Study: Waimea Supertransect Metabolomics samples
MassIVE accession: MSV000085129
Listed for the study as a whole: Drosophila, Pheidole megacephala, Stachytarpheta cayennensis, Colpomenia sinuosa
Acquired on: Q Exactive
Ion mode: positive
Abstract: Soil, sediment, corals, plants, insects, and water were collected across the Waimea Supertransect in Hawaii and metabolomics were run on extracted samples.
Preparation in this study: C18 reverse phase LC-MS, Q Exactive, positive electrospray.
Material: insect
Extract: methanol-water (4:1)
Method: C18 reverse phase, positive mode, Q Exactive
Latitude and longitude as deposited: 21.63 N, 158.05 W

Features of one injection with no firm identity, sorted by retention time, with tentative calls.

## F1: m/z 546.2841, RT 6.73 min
'79.0550' '22' C6H7+ / '81.0707' '30' C6H9+ / '88.0401' '11' C3H6NO2+ / '91.0549' '31' C7H7+ / '93.0705' '30' C7H9+ / '95.0861' '30' C7H11+ / '104.1077' '8' C5H14NO+ / '105.0705' '24' C8H9+ / '107.0863' '17' C8H11+ / '109.1016' '9' C8H13+ / '117.0704' '11' C9H9+ / '119.0859' '30' C9H11+ / '121.1015' '20' C9H13+ / '129.0551' '13' C6H9O3+ / '131.0861' '13' C10H11+ / '133.1016' '24' C10H13+ / '145.1015' '9' C11H13+ / '147.1172' '9' C11H15+ / '157.1020' '10' C12H13+ / '203.1800' '19' C15H23+ / '269.2273' '13' C20H29+ / '361.2747' '100' C23H37O3+
Annotation: A weak lead: LPS 20:4, C26H44NO9P, [M+H]+.

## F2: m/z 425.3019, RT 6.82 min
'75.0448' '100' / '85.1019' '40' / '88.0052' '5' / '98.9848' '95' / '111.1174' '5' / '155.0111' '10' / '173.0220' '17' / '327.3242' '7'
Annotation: Low-mass fragments fit 85.1019 C6H13+, 75.0448 C3H7O2+.

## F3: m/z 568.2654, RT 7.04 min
'81.0707' '6' C6H9+ / '91.0549' '11' C7H7+ / '93.0707' '9' C7H9+ / '95.0864' '7' C7H11+ / '105.0711' '7' C8H9+ / '120.9666' '23' / '176.9927' '10' C3H7NaO5P+ / '189.9886' '8' C3H6NNaO5P+ / '195.0030' '14' C3H9NaO6P+ / '196.1620' '5' / '199.2345' '4' / '207.9988' '45' C3H8NNaO6P+ / '278.7715' '5' / '308.0175' '7' / '361.2762' '7' C23H37O3+ / '383.2589' '6' / '401.2693' '6' / '414.4055' '5' / '463.2223' '45' / '481.2342' '100' C23H39NaO7P+ loss of C3H5NO2 / '527.2448' '6' C26H40O9P+ loss of H4NNa / '568.2672' '36' C26H44NNaO9P+ (precursor)
Annotation: Probably LPS 20:4, C26H44NO9P, as [M+Na]+.

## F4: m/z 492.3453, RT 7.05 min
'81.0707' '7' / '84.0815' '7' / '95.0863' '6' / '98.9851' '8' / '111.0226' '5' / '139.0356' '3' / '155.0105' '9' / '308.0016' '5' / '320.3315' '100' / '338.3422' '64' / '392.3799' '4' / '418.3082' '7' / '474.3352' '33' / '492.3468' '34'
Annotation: The ion is C25H51NO6P+.

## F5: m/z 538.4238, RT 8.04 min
'86.0973' '10' C5H12N+ / '102.0558' '1' / '104.1076' '100' C5H14NO+ / '125.0003' '6' C2H6O4P+ / '167.9804' '3' / '184.0737' '13' C5H15NO4P+ / '308.0149' '2' / '308.0466' '1' / '334.8161' '1' / '477.2715' '7' / '538.4240' '23' C28H61NO6P+ (precursor)
Annotation: Likely formula C28H60NO6P ([M+H]+, ion C28H61NO6P+). Class: Glycerophospholipids.

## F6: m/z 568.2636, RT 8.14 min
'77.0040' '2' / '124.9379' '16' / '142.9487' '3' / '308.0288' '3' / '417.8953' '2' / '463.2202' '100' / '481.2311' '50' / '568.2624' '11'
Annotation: Formula candidates: C34H38N3O3S+ (69% of fragment height).

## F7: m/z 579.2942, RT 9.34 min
'81.0343' '6' C5H5O+ / '81.0707' '34' C6H9+ / '91.0549' '8' C7H7+ / '93.0709' '9' C7H9+ / '95.0862' '34' C7H11+ / '98.9847' '48' H4O4P+ / '107.0855' '6' C8H11+ / '109.1016' '10' C8H13+ / '121.1017' '15' C9H13+ / '122.1136' '4' / '123.1168' '9' C9H15+ / '133.1013' '8' C10H13+ / '135.1169' '5' C10H15+ / '147.1174' '8' C11H15+ / '155.0104' '100' C3H8O5P+ / '161.1331' '7' C12H17+ / '175.1483' '8' C13H19+ / '245.2272' '12' C18H29+ / '263.2379' '23' C18H31O+ / '317.0636' '6' / '337.2745' '69' C21H37O3+ / '514.0083' '5'
Annotation: Best ion formula, uncertain: C27H48O11P+. Class: Glycerophospholipids.

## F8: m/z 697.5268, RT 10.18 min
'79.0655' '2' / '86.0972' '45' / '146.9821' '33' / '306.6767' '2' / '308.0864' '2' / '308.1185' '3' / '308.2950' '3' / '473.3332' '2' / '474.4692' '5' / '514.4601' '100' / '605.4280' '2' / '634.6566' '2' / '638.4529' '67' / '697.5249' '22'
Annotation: The ion is C37H75N2NaO6P+.

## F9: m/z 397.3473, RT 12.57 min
'81.0708' '18' C6H9+ / '83.0866' '17' C6H11+ / '95.0864' '13' C7H11+ / '97.1021' '15' C7H13+ / '145.1024' '17' C11H13+ / '157.1017' '28' C12H13+ / '159.1173' '22' C12H15+ / '169.1020' '13' C13H13+ / '171.1181' '15' C13H15+ / '183.1183' '21' C14H15+ / '185.1331' '25' C14H17+ / '197.1334' '29' C15H17+ / '199.1487' '30' C15H19+ / '211.1482' '49' C16H19+ / '213.1646' '27' C16H21+ / '225.1642' '31' C17H21+ / '239.1796' '28' / '252.1842' '13' / '253.1962' '27' C19H25+ / '337.2908' '12' C25H37+ loss of C3H8O / '379.3363' '100' / '397.3482' '67' C28H45O+ (precursor)
Annotation: The ion is C28H45O+. Class: Steroids and steroid derivatives.

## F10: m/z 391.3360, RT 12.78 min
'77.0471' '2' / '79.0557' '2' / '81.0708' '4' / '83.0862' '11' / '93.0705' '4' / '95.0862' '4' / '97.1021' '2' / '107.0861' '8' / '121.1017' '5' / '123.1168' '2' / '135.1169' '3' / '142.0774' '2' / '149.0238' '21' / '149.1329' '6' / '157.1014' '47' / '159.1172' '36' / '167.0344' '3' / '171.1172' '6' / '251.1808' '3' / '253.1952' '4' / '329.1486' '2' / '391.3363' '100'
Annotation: Low-mass fragments fit 171.1172 C13H15+, 159.1172 C12H15+, 149.1329 C11H17+, 149.0238 C8H5O3+, 121.1017 C9H13+, 107.0861 C8H11+, 95.0862 C7H11+, 93.0705 C7H9+, 83.0862 C6H11+, 81.0708 C6H9+.

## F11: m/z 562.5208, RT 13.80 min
'79.0552' '2' / '81.0706' '2' / '90.9772' '3' / '91.0548' '2' / '93.0706' '4' / '94.0656' '3' / '95.0858' '2' / '105.0703' '2' / '107.0857' '1' / '108.0813' '12' C7H10N+ / '119.0859' '2' / '122.0965' '1' / '133.1018' '2' / '158.9640' '2' / '177.1638' '2' / '189.1645' '2' / '206.1907' '100' C14H24N+ / '224.2001' '1' / '234.2218' '12' / '308.2005' '1' / '356.3523' '2' / '544.5086' '14'
Annotation: A weak lead: Cer 36:3;O2, C36H67NO3, [M+H]+.

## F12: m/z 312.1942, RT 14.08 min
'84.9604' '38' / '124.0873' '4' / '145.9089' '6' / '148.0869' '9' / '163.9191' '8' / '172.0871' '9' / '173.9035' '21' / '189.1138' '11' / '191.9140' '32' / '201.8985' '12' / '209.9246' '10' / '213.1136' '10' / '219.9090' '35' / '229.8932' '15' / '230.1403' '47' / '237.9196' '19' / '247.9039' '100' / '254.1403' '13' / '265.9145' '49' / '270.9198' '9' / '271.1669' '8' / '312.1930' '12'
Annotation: Best ion formula, uncertain: C16H22N7+. Another ion of the same compound would help confirm this. Some main peaks are unassigned, so the spectrum may be mixed.
